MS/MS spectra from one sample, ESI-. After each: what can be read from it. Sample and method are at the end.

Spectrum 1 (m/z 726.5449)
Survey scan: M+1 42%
277.2175 (999)(C18H29O2-) 279.2336 (201)(C18H31O2-) 466.3306 (95)(C23H49NO6P-) 278.2208 (58) 726.5448 (47)(C41H77NO7P- (precursor))
448.3201 (37)
Call: Probably PE O-36:3, C41H78NO7P, as [M-H]-. RT = 11.6 min CE 30.

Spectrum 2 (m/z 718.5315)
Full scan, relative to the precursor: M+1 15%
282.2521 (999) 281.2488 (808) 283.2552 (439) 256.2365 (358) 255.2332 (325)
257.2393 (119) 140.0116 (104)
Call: The ion is C39H75NO8P-. Likely class: Glycerophospholipids. What was isolated is the M+2 isotope of that ion. RT = 11.6 min CE 30.

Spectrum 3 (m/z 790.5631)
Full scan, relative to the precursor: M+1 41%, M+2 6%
281.2487 (999)(C18H33O2-) 241.2174 (673)(C15H29O2-) 730.5533 (436) 267.2330 (421)(C17H31O2-) 255.2335 (220)(C16H31O2-)
564.5380 (208)(C36H70NO3-) 168.0432 (206)(C4H11NO4P-) 89.0240 (135)(C3H5O3-) 582.5462 (98)(C36H72NO4-) 119.0347 (93)(C4H7O4-)
Call: Probably PC 33:1, C41H80NO8P, as [M+HCOO]-. RT = 11.6 min CE 30.

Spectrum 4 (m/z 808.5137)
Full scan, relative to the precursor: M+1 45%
279.2330 (999)(C18H31O2-) 281.2488 (491)(C18H33O2-) 277.2175 (372)(C18H29O2-) 283.2646 (115)(C18H35O2-) 740.5231 (83)
406.8173 (41) 366.3451 (37) 478.2947 (36) 155.1317 (36) 693.6155 (35)
Call: Probably PS 38:5, C44H76NO10P, as [M-H]-. This scan alone may not settle the call. RT = 11.6 min CE 30.

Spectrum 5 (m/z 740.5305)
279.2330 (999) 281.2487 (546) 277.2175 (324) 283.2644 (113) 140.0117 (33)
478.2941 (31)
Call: Formula candidates: C41H74NO10-, score 0.27. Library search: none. RT = 11.6 min CE 30.

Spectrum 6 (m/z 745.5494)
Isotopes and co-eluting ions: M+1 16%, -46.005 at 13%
282.2521 (999) 281.2490 (637)(C18H33O2-) 283.2552 (606) 284.2581 (216) 685.5297 (130)(C38H74N2O6P- (loss of C2H4O2))
280.2369 (45) 687.5460 (38) 279.2330 (38) 745.5486 (31)(C40H78N2O8P- (precursor))
Call: Ion formula probably C40H78N2O8P-. Another ion of the same compound would help confirm this. RT = 11.5 min CE 30.

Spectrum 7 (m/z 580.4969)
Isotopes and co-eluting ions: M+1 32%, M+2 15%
504.4782 (999)(C33H62NO2- (loss of C2H4O3)) 310.3120 (549)(C20H40NO-) 534.4896 (339)(C34H64NO3- (loss of CH2O2)) 205.1593 (220)(C14H21O-) 284.2677 (202)
336.3265 (180)(C22H42NO-) 295.2285 (133)(C18H31O3-) 313.2390 (128)(C18H33O4-) 352.3229 (123)(C22H42NO2-) 283.2651 (115)(C18H35O2-)
Call: Ion formula probably C35H66NO5-. RT = 11.5 min CE 30.

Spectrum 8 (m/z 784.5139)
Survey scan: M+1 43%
281.2487 (999)(C18H33O2-) 255.2331 (359)(C16H31O2-) 716.5237 (103) 452.2783 (47)
Call: Probably PE 34:1, C39H76NO8P, as [M-H+HCOONa]-. Another ion of the same compound would help confirm this. RT = 11.6 min CE 30.

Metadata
Species: Helicoverpa armigera
Mass spectrometer: Thermo Fusion Tribrid Orbitrap
Study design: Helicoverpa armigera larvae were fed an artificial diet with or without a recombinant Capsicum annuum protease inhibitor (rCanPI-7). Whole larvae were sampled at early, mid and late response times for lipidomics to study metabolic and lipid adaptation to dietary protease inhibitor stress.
Material: whole larvae
Time: mid response (12-24 h)
Medium: artificial diet
Treatment: artificial diet (control)
Method: negative mode
Study: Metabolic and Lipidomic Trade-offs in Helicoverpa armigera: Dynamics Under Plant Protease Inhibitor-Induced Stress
